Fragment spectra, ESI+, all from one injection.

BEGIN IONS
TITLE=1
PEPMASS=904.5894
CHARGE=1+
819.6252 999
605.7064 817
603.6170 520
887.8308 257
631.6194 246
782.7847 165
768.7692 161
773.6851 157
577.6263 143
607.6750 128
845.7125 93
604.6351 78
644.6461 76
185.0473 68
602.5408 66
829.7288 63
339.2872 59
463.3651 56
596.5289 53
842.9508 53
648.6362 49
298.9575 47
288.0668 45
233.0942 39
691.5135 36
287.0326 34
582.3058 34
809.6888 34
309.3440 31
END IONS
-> Ion formula probably C47H87NO13P+. Eluted at 5092 s.

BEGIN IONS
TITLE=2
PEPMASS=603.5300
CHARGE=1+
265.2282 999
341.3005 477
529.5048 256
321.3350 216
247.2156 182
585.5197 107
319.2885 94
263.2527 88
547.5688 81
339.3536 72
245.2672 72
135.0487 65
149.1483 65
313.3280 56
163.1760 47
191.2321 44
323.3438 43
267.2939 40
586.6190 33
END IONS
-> The ion is C39H71O4+. This scan alone may not settle the call. Some main peaks are unassigned, so the spectrum may be mixed. Eluted at 5080 s.

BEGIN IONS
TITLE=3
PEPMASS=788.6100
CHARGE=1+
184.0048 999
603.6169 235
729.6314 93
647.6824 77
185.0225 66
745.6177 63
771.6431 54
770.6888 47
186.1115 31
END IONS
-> Ion formula probably C44H87NO8P+. This scan alone may not settle the call. Some main peaks are unassigned, so the spectrum may be mixed. Eluted at 5059 s.

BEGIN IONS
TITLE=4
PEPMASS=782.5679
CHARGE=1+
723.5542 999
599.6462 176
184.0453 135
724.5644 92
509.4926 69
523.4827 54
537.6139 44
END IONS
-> Tentatively the lipid PC 36:4 (C44H80NO8P, [M+H]+). This scan alone may not settle the call. Eluted at 5083 s.
Peak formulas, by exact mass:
  509.4926: C33H65O3+
  723.5542: C42H78NO6P+•
  724.5644: C42H79NO6P+ (C2H2O2 lost)

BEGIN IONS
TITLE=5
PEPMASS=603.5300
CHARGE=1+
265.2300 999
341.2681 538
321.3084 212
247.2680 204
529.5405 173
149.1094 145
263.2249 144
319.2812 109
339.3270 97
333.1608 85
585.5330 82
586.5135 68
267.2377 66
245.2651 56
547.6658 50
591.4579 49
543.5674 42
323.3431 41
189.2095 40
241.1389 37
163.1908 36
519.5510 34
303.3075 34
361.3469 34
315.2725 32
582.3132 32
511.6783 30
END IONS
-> The ion is C39H71O4+. This scan alone may not settle the call. Some main peaks are unassigned, so the spectrum may be mixed. Eluted at 5144 s.

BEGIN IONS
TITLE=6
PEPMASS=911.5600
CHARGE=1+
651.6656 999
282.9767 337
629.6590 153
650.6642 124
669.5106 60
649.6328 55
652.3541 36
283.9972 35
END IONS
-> Ion formula probably C47H85NaO13P+. This scan alone may not settle the call. Some main peaks are unassigned, so the spectrum may be mixed. Eluted at 5065 s.

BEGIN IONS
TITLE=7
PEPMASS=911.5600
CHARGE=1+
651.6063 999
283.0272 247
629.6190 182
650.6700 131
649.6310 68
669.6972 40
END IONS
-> Tentatively the lipid PI 38:3 (C47H85O13P, [M+Na]+). Eluted at 5131 s.
Peak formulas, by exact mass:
  629.6190: C41H82NaO2+

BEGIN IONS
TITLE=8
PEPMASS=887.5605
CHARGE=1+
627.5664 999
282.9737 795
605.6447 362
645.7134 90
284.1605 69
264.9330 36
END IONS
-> Ion formula probably C47H84O13P+. This scan alone may not settle the call. Eluted at 5104 s.

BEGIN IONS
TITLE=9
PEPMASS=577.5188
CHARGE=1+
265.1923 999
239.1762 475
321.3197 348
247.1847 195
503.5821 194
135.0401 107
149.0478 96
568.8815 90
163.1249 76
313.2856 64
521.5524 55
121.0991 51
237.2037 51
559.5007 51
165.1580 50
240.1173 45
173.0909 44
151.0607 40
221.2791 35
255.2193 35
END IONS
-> The ion is C37H69O4+. This scan alone may not settle the call. Some main peaks are unassigned, so the spectrum may be mixed. Eluted at 5071 s.

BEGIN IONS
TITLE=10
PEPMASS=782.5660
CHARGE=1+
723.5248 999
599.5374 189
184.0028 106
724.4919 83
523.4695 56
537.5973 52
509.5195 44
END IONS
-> Ion formula probably C42H82NNaO8P+. This scan alone may not settle the call. Eluted at 5149 s.

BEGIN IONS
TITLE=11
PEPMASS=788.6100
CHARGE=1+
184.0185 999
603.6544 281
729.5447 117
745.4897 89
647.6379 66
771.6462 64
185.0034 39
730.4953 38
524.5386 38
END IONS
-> Ion formula probably C44H87NO8P+. This scan alone may not settle the call. Some main peaks are unassigned, so the spectrum may be mixed. Eluted at 5123 s.

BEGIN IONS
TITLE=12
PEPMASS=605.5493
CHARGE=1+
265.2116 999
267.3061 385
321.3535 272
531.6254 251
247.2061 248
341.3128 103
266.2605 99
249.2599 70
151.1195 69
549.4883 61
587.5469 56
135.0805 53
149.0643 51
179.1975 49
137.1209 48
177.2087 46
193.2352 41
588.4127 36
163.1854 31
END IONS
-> Ion formula probably C39H73O4+. Eluted at 5049 s.

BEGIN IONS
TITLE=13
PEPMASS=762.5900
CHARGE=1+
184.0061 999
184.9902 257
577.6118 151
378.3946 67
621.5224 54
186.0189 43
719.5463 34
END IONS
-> Ion formula probably C44H81N3O5P+. This ion alone may not settle the call. Eluted at 5147 s.

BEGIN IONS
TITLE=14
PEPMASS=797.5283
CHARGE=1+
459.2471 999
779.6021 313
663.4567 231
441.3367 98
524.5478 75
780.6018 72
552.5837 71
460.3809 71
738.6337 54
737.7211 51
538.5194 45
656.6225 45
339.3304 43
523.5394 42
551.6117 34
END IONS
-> Ion formula probably C42H79NaO10P+. Eluted at 5056 s.
Peak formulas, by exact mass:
  459.2471: C21H41NaO7P+

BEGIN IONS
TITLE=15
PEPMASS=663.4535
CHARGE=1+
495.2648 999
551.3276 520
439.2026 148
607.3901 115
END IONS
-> [M+H]+ of C42H63O4P; probably Tris(2,4-di-tert-butylphenyl)phosphate, CC(C)(C)c1ccc(OP(=O)(Oc2ccc(C(C)(C)C)cc2C(C)(C)C)Oc2ccc(C(C)(C)C)cc2C(C)(C)C)c(C(C)(C)C)c1 or a near isomer. Likely class: Organic phosphoric acids and derivatives. Eluted at 5137 s.
Peak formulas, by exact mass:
  439.2026: C26H32O4P+
  495.2648: C30H40O4P+
  551.3276: C34H48O4P+
  607.3901: C38H56O4P+ (C4H8 lost)
Ranked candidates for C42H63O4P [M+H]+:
  Tris(2,4-di-tert-butylphenyl)phosphate, CC(C)(C)c1ccc(OP(=O)(Oc2ccc(C(C)(C)C)cc2C(C)(C)C)Oc2ccc(C(C)(C)C)cc2C(C)(C)C)c(C(C)(C)C)c1 43%
  tris(3,5-ditert-butylphenyl) phosphate, CC(C)(C)c1cc(OP(=O)(Oc2cc(C(C)(C)C)cc(C(C)(C)C)c2)Oc2cc(C(C)(C)C)cc(C(C)(C)C)c2)cc(C(C)(C)C)c1 4%
  something else 53%

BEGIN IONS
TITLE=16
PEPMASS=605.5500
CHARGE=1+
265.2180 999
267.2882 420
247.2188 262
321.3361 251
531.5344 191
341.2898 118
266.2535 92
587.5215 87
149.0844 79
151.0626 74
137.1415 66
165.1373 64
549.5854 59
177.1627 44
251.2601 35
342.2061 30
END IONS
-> Ion formula probably C39H73O4+. Eluted at 5114 s.

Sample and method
Sample origin: Homo sapiens
MS platform: LTQ Orbitrap Velos
Preparation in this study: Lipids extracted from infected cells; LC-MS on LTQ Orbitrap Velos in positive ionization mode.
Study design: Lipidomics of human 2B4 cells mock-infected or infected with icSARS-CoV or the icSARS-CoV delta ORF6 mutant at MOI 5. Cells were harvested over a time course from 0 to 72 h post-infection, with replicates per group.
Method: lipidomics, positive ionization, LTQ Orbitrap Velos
Time: 0 h post-infection
Treatment: icSARS-CoV delta ORF6 mutant infection
Dose: MOI 5
Material: cells
Strain: 2B4
Dataset: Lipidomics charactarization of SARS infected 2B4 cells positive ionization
